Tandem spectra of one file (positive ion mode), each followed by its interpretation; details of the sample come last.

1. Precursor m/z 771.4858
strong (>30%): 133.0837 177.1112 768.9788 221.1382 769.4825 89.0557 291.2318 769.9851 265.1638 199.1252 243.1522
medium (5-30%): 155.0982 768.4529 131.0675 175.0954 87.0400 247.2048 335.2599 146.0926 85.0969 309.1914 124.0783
No confident match or formula. It comes off at 276 s.

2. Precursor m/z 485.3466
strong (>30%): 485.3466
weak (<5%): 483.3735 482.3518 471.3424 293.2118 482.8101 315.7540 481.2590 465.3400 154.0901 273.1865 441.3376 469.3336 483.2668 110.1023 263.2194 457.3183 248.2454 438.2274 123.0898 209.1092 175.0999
Neutral losses: HF to 465.3400. It comes off at 322 s.

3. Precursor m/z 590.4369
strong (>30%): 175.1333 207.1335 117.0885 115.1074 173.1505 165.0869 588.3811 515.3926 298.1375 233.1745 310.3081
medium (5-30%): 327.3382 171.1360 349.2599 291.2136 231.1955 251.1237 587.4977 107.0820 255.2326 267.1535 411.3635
No annotation. It comes off at 369 s.

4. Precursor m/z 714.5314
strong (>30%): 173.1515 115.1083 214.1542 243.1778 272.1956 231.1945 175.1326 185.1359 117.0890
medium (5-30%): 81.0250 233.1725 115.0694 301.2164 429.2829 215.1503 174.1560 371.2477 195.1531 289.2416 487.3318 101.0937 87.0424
By mass alone: 87.0424 C4H7O2+. It comes off at 419 s.

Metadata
Species: Homo sapiens
Instrument: maXis
Material: skin
Clinical group: healthy
Project: DrugMetabolism
Repository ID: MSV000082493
